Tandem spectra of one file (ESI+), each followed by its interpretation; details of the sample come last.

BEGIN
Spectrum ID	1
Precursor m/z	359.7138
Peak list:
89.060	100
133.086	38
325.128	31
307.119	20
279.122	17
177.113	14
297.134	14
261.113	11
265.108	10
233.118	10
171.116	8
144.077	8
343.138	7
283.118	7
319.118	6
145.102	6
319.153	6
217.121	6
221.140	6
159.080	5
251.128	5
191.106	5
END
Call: Fragments with one fitting formula: 145.102 C11H13+, 144.077 C5H10N3O2+, 133.086 C6H13O3+, 89.060 C4H9O2+. Often a marker: 133.086 (polyethylene glycol unit), 89.060 (polyethylene glycol unit); isomers are possible. Retention time: 295 s.

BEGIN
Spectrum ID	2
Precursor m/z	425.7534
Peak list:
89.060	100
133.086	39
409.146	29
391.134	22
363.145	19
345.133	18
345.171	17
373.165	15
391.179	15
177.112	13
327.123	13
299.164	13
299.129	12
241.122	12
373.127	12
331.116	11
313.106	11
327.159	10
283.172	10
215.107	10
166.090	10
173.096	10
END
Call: Fragments with one fitting formula: 133.086 C6H13O3+, 89.060 C4H9O2+. Often a marker: 133.086 (polyethylene glycol unit), 89.060 (polyethylene glycol unit); isomers are possible. Retention time: 315 s.

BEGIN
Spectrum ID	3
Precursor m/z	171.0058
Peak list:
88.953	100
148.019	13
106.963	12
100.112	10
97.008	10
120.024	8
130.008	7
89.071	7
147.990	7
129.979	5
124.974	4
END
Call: No confident match or formula. Retention time: 793 s.

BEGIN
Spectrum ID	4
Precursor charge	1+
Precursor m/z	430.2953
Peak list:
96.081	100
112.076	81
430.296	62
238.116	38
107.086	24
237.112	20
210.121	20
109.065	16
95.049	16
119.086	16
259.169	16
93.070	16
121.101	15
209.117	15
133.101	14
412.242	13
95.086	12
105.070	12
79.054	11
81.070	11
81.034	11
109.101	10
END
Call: The ion is C26H40NO4+. This scan alone may not settle the call. Retention time: 492 s.

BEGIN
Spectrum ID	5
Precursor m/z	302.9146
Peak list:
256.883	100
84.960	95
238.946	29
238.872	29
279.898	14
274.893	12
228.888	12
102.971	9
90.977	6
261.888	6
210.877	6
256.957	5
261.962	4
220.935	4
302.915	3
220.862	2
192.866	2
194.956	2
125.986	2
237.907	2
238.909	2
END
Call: Likely inorganic or metal-containing ion. Retention time: 789 s.

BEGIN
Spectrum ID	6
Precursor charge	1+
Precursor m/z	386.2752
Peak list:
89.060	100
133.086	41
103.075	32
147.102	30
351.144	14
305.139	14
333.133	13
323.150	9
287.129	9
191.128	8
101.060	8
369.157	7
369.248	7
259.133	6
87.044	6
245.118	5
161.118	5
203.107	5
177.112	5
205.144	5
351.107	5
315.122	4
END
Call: C17H40NO8+; most likely C17H36O8 as [M+NH4]+. No structure assigned. This scan alone may not settle the call. Retention time: 286 s.

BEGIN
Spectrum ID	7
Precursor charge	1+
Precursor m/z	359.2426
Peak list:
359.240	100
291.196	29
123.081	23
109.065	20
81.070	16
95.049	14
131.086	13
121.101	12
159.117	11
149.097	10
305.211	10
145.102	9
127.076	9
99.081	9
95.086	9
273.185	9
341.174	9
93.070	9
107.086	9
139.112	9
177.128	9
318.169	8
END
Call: Losses from the precursor: 3 H2O to 305.211. Fragments with one fitting formula: 159.117 C12H15+, 149.097 C10H13O+, 131.086 C10H11+, 123.081 C8H11O+, 121.101 C9H13+, 109.065 C7H9O+, 95.049 C6H7O+, 81.070 C6H9+. Candidate ion formulas, none certain: C19H35O6+ 0.83. If right, neutral C19H34O6, [M+H]+. Retention time: 460 s.

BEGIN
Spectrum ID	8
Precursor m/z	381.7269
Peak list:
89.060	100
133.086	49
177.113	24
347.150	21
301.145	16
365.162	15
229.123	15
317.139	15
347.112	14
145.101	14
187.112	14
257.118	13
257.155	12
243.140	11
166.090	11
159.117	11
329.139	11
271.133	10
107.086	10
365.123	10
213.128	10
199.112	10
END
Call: Fragments with one fitting formula: 159.117 C12H15+, 145.101 C11H13+, 133.086 C6H13O3+, 107.086 C8H11+, 89.060 C4H9O2+. Often a marker: 133.086 (polyethylene glycol unit), 89.060 (polyethylene glycol unit); isomers are possible. Retention time: 303 s.

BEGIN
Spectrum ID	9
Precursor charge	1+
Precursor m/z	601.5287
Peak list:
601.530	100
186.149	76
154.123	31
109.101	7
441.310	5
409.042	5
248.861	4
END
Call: Fragments with one fitting formula: 154.123 C9H16NO+, 109.101 C8H13+. Retention time: 707 s.

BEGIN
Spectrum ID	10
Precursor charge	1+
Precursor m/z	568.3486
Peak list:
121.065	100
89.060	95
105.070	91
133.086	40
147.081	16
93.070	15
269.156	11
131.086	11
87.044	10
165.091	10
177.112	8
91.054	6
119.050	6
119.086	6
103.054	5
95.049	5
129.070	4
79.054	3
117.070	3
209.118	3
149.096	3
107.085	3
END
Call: C30H50NO9+; most likely C30H46O9 as [M+NH4]+. No structure assigned. Retention time: 583 s.
Possible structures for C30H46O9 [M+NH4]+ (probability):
  CC(c1ccccc1)c1ccc(OCCOCCOCCOCCOCCOCCOCCOCCO)cc1 (in silico): 0.10
  other: 0.90

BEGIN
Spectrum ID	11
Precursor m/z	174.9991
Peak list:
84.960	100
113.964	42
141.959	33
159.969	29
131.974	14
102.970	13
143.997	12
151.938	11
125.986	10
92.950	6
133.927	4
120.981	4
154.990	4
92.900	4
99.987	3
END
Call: Likely inorganic or metal-containing ion. Retention time: 790 s.

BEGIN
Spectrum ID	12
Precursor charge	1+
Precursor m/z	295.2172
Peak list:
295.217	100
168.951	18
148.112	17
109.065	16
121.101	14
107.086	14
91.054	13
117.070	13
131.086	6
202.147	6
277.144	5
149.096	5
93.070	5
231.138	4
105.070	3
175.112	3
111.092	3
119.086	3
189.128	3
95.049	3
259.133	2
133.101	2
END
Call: The ion is C20H27N2+. Retention time: 404 s.

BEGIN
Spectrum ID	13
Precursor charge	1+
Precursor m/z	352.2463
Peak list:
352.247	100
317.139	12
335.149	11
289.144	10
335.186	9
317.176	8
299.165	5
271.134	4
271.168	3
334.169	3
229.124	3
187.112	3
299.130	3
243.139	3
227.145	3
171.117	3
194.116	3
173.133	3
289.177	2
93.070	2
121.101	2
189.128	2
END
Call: Fragments with one fitting formula: 121.101 C9H13+, 93.070 C7H9+. Retention time: 395 s.

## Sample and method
Source given for the study: environmental samples
Acquired on: Q Exactive
Study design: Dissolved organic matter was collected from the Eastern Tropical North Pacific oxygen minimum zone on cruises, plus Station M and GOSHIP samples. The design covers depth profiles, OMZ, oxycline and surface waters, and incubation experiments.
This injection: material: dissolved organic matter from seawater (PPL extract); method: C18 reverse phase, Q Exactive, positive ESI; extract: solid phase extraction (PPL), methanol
Project: Lab ETNP 2017 and 2018
MassIVE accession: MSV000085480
